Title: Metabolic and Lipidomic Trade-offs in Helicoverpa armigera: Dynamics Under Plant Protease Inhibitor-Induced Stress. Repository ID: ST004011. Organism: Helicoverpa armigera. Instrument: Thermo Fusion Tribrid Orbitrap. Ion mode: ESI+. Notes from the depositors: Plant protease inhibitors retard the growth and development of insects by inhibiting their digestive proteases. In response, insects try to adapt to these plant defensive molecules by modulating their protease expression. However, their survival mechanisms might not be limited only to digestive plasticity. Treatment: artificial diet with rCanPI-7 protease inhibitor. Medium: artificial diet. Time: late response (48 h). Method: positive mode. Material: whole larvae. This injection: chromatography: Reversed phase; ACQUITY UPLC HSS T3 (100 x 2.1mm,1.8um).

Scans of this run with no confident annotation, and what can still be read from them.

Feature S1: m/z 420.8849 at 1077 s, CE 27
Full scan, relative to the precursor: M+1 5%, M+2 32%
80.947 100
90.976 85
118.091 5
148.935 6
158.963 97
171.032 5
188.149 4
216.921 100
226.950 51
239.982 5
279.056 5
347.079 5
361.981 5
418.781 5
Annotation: Reads as inorganic or metal-containing ion. (p = 0.80)

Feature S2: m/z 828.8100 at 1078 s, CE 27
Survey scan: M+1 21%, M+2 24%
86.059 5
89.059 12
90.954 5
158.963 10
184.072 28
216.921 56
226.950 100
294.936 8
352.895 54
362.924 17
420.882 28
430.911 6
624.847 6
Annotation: Reads as salt cluster ion (C11H11O22ClNa13+). (p = 0.66)

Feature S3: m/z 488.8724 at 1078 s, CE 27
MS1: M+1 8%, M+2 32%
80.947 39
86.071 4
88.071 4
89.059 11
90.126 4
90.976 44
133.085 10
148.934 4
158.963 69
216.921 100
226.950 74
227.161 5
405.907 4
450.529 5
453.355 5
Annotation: Reads as inorganic or metal-containing ion. (p = 0.80)

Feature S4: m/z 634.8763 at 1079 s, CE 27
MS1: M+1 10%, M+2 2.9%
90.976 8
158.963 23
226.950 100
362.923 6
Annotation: Reads as inorganic or metal-containing ion. (p = 0.80)

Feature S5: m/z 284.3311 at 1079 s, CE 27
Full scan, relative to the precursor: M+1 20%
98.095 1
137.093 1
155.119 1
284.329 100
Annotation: Ion formula probably C19H42N+.

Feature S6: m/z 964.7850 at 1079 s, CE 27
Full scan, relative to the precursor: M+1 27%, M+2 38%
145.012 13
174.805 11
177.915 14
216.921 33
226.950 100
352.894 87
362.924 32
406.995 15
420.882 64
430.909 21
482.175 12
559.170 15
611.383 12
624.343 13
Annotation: Reads as salt cluster ion (C13H13O26ClNa15+). (p = 0.88)

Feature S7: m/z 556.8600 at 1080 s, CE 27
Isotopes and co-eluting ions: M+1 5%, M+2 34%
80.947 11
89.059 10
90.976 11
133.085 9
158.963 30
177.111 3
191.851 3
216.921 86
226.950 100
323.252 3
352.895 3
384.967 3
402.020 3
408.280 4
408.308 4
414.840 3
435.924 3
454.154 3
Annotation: Reads as inorganic or metal-containing ion. (p = 0.80)

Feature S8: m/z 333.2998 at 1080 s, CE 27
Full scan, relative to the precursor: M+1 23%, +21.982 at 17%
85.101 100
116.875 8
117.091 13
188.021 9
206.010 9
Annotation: Ion formula probably C19H41O4+. (p = 0.65).
Peak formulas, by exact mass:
85.101 C6H13+
117.091 C6H13O2+
Ranked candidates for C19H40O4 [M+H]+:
2-[2-[2-(2-propylheptoxy)propoxy]propoxy]propan-1-ol, CCCCCC(CCC)COC(C)COC(C)COC(C)CO 0.12
2-[2-(2-decoxypropoxy)propoxy]propan-1-ol, CCCCCCCCCCOC(C)COC(C)COC(C)CO 0.04
2-[2-(2-tridecoxyethoxy)ethoxy]ethanol, CCCCCCCCCCCCCOCCOCCOCCO 0.03
not listed 0.81
